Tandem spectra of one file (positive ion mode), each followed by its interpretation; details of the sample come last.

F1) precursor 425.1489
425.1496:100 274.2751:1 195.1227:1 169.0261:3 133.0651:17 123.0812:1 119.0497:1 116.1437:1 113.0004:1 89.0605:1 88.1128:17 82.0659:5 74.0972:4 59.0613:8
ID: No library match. Candidate ion formulas, none certain: C18H25N4O6S+, score 0.17; C26H21N2O4+, score 0.08. Fragments with one fitting formula: 116.1437 C7H18N+, 89.0605 C4H9O2+, 88.1128 C5H14N+, 82.0659 C5H8N+, 74.0972 C4H12N+, 59.0613 C2H7N2+. RT = 0.9 min

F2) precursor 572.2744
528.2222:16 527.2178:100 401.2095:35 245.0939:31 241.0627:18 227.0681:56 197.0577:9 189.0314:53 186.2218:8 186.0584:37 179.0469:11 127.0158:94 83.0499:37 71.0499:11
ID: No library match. Formula: undetermined. Mass differences fit C2H7N to 527.2178. Fragments with one fitting formula: 83.0499 C5H7O+, 71.0499 C4H7O+. RT = 0.9 min

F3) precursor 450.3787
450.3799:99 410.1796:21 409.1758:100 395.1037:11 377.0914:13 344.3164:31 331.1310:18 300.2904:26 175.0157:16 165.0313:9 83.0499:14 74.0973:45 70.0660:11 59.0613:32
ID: Best ion formula, uncertain: C24H52NO6+. RT = 0.9 min

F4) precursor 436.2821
436.2829:100[C21H43NO6P+ precursor] 377.2096:11[C18H34O6P+ (C3H9N lost)] 184.0736:7[C5H15NO4P+] 181.0261:5[C5H10O5P+] 163.0157:24[C5H8O4P+] 125.0003:17[C2H6O4P+] 95.0862:4[C7H11+] 86.0972:70[C5H12N+] 85.1019:3 81.0708:3 71.0863:5[C5H11+] 71.0738:8 59.0614:2 57.0708:5[C4H9+]
ID: Best ion formula, uncertain: C21H43NO6P+. Another ion of the same compound would help confirm this. Confidence 0.51. RT = 0.9 min

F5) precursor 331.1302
331.1311:82[C12H24N2NaO5S+ precursor] 305.0664:12 287.0552:26 275.0682:11[C8H16N2NaO5S+ (C4H8 lost)] 269.0440:10 243.0657:13 231.0790:9[C7H16N2NaO3S+] 225.0543:16[C6H13N2O5S+] 175.0157:100 101.0604:8[C5H9O2+] 83.0499:25[C5H7O+] 71.0500:15[C4H7O+] 57.0709:9[C4H9+] 56.9656:12
ID: Best ion formula, uncertain: C12H24N2NaO5S+. The call may need more than this one scan. Confidence 0.59. RT = 1.0 min

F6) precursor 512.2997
512.2994:10[C23H47NO9P+ precursor] 495.1915:3 454.2934:4[C21H45NO7P+ (C2H2O2 lost)] 185.0771:3 184.0735:100[C5H15NO4P+] 125.0002:10[C2H6O4P+] 104.1075:7[C5H14NO+] 86.0971:19[C5H12N+] 60.0817:4
ID: A weak lead: LPC 15:1;O2 or its isomer PC O-15:1;O2, C23H46NO9P, [M+H]+. Confidence 0.90. RT = 1.0 min

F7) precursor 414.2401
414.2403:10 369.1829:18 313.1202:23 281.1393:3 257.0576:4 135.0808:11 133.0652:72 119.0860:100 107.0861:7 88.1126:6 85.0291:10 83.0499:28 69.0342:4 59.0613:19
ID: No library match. Candidate ion formulas, none certain: C23H32N3O4+, score 0.13. Mass differences fit C2H7N to 369.1829. Fragments with one fitting formula: 119.0860 C9H11+, 107.0861 C8H11+, 88.1126 C5H14N+, 85.0291 C4H5O2+, 83.0499 C5H7O+, 59.0613 C2H7N2+. RT = 1.0 min

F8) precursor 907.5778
907.5788:23[C42H89N2O14P2+ precursor] 455.2964:5 454.2935:40 436.2825:6[C21H43NO6P+] 271.2274:2 185.0775:3 184.0736:100[C5H15NO4P+] 125.0002:9[C2H6O4P+] 105.1108:2 104.1076:70[C5H14NO+] 86.0971:20[C5H12N+]
ID: Best ion formula, uncertain: C42H89N2O14P2+. Class: Glycerophospholipids. Confidence 0.84. RT = 1.0 min

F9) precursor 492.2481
492.2495:45[C21H44KNO7P+ precursor] 451.1651:10 447.2065:21 433.1760:25[C18H35KO7P+ (C3H9N lost)] 353.1877:7[C19H30O4P+] 331.1307:7 184.0736:7 165.0312:12 104.1076:100[C5H14NO+] 102.1283:6[C6H16N+] 88.1128:33[C5H14N+] 86.0971:24[C5H12N+] 74.0972:6[C4H12N+] 59.0613:16
ID: Probably LPC 13:0, C21H44NO7P, as [M+K]+. Confidence 0.74. RT = 1.0 min

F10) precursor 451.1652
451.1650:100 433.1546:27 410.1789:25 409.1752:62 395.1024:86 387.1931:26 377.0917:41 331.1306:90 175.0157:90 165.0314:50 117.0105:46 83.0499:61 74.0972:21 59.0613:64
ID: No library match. Candidate ion formulas, none certain: C21H28N2O7P+, score 0.14; C23H24ClN6O2+, score 0.10. Fragments with one fitting formula: 83.0499 C5H7O+, 74.0972 C4H12N+, 59.0613 C2H7N2+. RT = 1.0 min

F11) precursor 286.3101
286.3106:100[C18H40NO+ precursor] 269.1749:6 231.2514:5 230.2479:51[C14H32NO+ (C4H8 lost)] 212.2375:9[C14H30N+ (C4H10O lost)] 195.1381:8 115.0759:2 113.0601:2 109.1016:2 95.0863:1 85.1017:1 71.0863:3[C5H11+] 62.0609:6[C2H8NO+] 57.0707:5[C4H9+]
ID: C18H40NO+; most likely C18H39NO as [M+H]+. No structure assigned. Confidence 0.84. RT = 1.0 min

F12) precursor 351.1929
197.1903:15[C13H25O+] 155.0106:100[C3H8O5P+] 123.1172:6[C9H15+] 109.1018:10[C8H13+] 98.9848:36[H4O4P+] 97.1018:7[C7H13+] 95.0861:21[C7H11+] 85.1019:10[C6H13+] 81.0707:11[C6H9+] 74.0972:9 71.0863:22[C5H11+] 67.0551:7[C5H7+] 59.0613:17 57.0708:18[C4H9+]
ID: A weak lead: LPA 13:0, C16H33O7P, [M+H-H2O]+. Confidence 0.53. RT = 1.0 min

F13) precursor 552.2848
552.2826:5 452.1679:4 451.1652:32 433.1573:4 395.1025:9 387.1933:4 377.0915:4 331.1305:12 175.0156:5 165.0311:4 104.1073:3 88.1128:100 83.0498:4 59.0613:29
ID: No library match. Formula: undetermined. Fragments with one fitting formula: 88.1128 C5H14N+, 59.0613 C2H7N2+. RT = 1.0 min

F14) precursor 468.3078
468.3092:40[C22H47NO7P+ precursor] 271.2270:6[C16H31O3+] 199.0926:4 198.0892:100[C6H17NO4P+] 184.0736:20[C5H15NO4P+] 139.0157:27[C3H8O4P+] 104.1076:28[C5H14NO+] 86.0971:32[C5H12N+] 60.0817:7[C3H10N+] 59.0613:5 57.0708:2
ID: Tentatively CCCCCCCCCCCCC(=O)OCC(O)COP(=O)(OC)OCC[N+](C)(C)C or a related isomer (C22H47NO7P, [M]+). Confidence 0.50. RT = 1.0 min.
Ranked candidates for C22H47NO7P [M]+: CCCCCCCCCCCCC(=O)OCC(O)COP(=O)(OC)OCC[N+](C)(C)C, p=50%; CCCCCCCCCCCC(=O)OCC(COP(=O)(OC)OCC[N+](C)(C)C)OC (in silico), p=4%; other, p=46%

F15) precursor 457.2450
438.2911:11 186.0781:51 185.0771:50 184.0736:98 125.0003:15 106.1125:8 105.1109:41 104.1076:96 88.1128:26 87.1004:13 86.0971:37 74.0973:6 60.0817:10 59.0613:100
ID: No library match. Formula: undetermined. Fragments with one fitting formula: 104.1076 C5H14NO+, 88.1128 C5H14N+, 86.0971 C5H12N+, 74.0973 C4H12N+, 60.0817 C3H10N+, 59.0613 C2H7N2+. Often a marker: 104.1076 (choline); isomers are possible. RT = 1.0 min

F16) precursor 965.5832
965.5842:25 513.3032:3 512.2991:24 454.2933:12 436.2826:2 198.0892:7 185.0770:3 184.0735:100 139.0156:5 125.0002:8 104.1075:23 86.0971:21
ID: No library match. Formula: undetermined. Fragments with one fitting formula: 104.1075 C5H14NO+, 86.0971 C5H12N+. Often a marker: 104.1075 (choline); isomers are possible. RT = 1.0 min

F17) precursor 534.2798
534.2813:100[C23H46NNaO9P+ precursor] 476.2757:22[C21H44NNaO7P+ (C2H2O2 lost)] 475.2077:73[C20H37NaO9P+ (C3H9N lost)] 417.2025:17[C18H35NaO7P+] 399.1913:56[C18H33NaO6P+] 351.2151:16[C18H32NaO5+] 329.2322:39 146.9820:77[C2H5NaO4P+] 104.1076:32[C5H14NO+] 95.0861:14[C7H11+] 88.1128:28[C5H14N+] 86.0972:74[C5H12N+] 71.0499:25[C4H7O+] 59.0613:50
ID: A weak lead: PC 15:0;O, C23H46NO9P, [M+Na]+. Confidence 0.59. RT = 1.0 min

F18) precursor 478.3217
478.3229:100[C33H40N3+ precursor] 449.2838:3[C31H35N3+•] 435.2624:3 434.2597:12[C30H32N3+ (C3H8 lost)] 419.2067:2 418.2051:6 329.2016:2[C23H25N2+] 146.9819:3 105.1108:3 104.1076:11 88.1127:10[C5H14N+] 86.0972:3[C5H12N+] 74.0972:6[C4H12N+] 59.0612:7[C2H7N2+]
ID: C33H40N3+; most likely C33H39N3 as [M+H]+. No structure assigned. Confidence 0.79. RT = 1.1 min.
Ranked candidates: CCN=C1C=CC(=C(c2ccc(N(CC)CC)cc2)c2ccc(N(CC)CC)cc2)c2ccccc21 as [M+H]+, p=49%; cascade blue, CCNc1cc(C(=C2C=CC(=[N+](CC)CC)C=C2)c2ccc(N(CC)CC)cc2)cc2ccccc12 as [M]+, p=11%; other, p=40%

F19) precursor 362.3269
362.3271:100[C20H44NO4+ precursor] 317.0577:3 301.2942:4 300.2901:29[C18H38NO2+ (C2H6O2 lost)] 257.2678:3 256.2636:30[C16H34NO+] 146.1180:6[C7H16NO2+] 132.1024:5[C6H14NO2+] 129.0185:7 102.0919:5[C5H12NO+] 88.0763:9[C4H10NO+] 70.0659:9[C4H8N+] 69.0707:5[C5H9+] 59.0613:17
ID: Tentatively CCCCCCCCCCCCN(CCOCCO)CCOCCO or a related isomer (C20H43NO4, [M+H]+). Confidence 0.53. RT = 1.1 min.
Ranked candidates for C20H43NO4 [M+H]+: CCCCCCCCCCCCN(CCOCCO)CCOCCO, p=53%; other, p=47%

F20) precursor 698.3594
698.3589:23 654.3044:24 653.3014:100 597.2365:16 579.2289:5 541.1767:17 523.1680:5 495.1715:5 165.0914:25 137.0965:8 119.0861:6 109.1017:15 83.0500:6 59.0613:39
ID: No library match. Formula: undetermined. Fragments with one fitting formula: 119.0861 C9H11+, 109.1017 C8H13+, 83.0500 C5H7O+, 59.0613 C2H7N2+. RT = 1.1 min

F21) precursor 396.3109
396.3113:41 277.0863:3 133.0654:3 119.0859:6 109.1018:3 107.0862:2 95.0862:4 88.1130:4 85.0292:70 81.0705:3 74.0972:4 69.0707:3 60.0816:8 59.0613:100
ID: Best ion formula, uncertain: C23H42NO4+. RT = 1.1 min

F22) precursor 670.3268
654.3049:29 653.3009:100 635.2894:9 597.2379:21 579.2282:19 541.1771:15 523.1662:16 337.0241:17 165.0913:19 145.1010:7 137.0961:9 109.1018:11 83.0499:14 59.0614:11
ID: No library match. Formula: undetermined. Mass differences fit NH3 to 653.3009. Fragments with one fitting formula: 145.1010 C11H13+, 109.1018 C8H13+, 83.0499 C5H7O+, 59.0614 C2H7N2+. RT = 1.1 min

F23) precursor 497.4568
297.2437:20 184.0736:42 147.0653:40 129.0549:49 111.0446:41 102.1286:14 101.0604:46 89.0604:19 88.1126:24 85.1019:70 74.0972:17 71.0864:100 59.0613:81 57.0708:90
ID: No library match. Formula: undetermined. Fragments with one fitting formula: 102.1286 C6H16N+, 101.0604 C5H9O2+, 89.0604 C4H9O2+, 88.1126 C5H14N+, 85.1019 C6H13+, 74.0972 C4H12N+, 71.0864 C5H11+, 59.0613 C2H7N2+, 57.0708 C4H9+. Often a marker: 89.0604 (polyethylene glycol unit); isomers are possible. RT = 1.1 min

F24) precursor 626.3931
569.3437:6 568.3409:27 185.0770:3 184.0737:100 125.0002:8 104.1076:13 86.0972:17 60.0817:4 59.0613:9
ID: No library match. Formula: undetermined. Fragments with one fitting formula: 104.1076 C5H14NO+, 86.0972 C5H12N+, 59.0613 C2H7N2+. RT = 1.1 min

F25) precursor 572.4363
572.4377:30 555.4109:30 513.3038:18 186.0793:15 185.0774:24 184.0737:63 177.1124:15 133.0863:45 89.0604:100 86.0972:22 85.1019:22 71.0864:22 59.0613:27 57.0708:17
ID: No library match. Formula: undetermined. Mass differences fit NH3 to 555.4109. Fragments with one fitting formula: 89.0604 C4H9O2+, 86.0972 C5H12N+, 85.1019 C6H13+, 71.0864 C5H11+, 59.0613 C2H7N2+, 57.0708 C4H9+. Often a marker: 89.0604 (polyethylene glycol unit); isomers are possible. RT = 1.1 min

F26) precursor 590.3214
590.3240:100[C30H50NNaO7P+ precursor] 532.2527:16 531.2496:76[C27H41NaO7P+ (C3H9N lost)] 407.2545:16 385.2741:12 184.0736:27 146.9821:81[C2H5NaO4P+] 113.0966:13[C7H13O+] 104.1076:90[C5H14NO+] 93.0705:10[C7H9+] 91.0549:12[C7H7+] 86.0972:54[C5H12N+] 67.0552:13[C5H7+] 59.0613:84
ID: A weak lead: LPC 22:6, C30H50NO7P, [M+Na]+. Confidence 0.67. RT = 1.1 min

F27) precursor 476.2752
476.2718:50[C21H44NNaO7P+ precursor] 417.2018:51[C18H35NaO7P+ (C3H9N lost)] 335.2583:35[C19H36NaO3+] 305.1878:39 271.2261:13 146.9821:24[C2H5NaO4P+] 104.1076:100[C5H14NO+] 95.0865:12[C7H11+] 93.0706:10[C7H9+] 88.1128:42[C5H14N+] 86.0972:26[C5H12N+] 81.0706:11[C6H9+] 74.0973:23[C4H12N+] 59.0613:65
ID: A weak lead: LPC 13:0, C21H44NO7P, [M+Na]+. Another ion of the same compound would help confirm this. Confidence 0.52. RT = 1.2 min

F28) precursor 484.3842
484.3851:15[C24H54NO8+ precursor] 468.3603:7 467.3587:47[C24H51O8+ (NH3 lost)] 327.2018:19[C14H31O8+] 229.2166:8[C14H29O2+] 177.1124:14[C8H17O4+] 133.0863:46[C6H13O3+] 89.0604:100[C4H9O2+] 88.1128:7 85.1019:28[C6H13+] 73.0656:7[C4H9O+] 71.0864:33[C5H11+] 59.0613:34 57.0708:21[C4H9+]
ID: Tentatively CCCCCCCCCCOCCOCCOCCOCCOCCOCCOCCO or a related isomer (C24H50O8, [M+NH4]+). Confidence 0.66. RT = 1.2 min.
Ranked candidates for C24H50O8 [M+NH4]+: CCCCCCCCCCOCCOCCOCCOCCOCCOCCOCCO, p=66%; other, p=34%

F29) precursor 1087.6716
1087.6731:18[C56H101N2O14P2+ precursor] 568.3408:3 545.3454:2 544.3405:15 520.3420:2 185.0773:3 184.0736:100[C5H15NO4P+] 125.0002:11[C2H6O4P+] 104.1076:8[C5H14NO+] 86.0972:20[C5H12N+]
ID: Best ion formula, uncertain: C56H101N2O14P2+. Confidence 0.59. RT = 1.2 min

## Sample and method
Sample origin: Homo sapiens
Study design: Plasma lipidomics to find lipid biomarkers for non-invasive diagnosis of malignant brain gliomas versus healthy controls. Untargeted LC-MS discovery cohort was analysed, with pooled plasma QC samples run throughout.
Extract: chloroform/methanol (2:1)
Material: plasma
Project: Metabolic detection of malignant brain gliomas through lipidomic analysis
Tags: Malignant brain gliomas, Lipidomics
Accession: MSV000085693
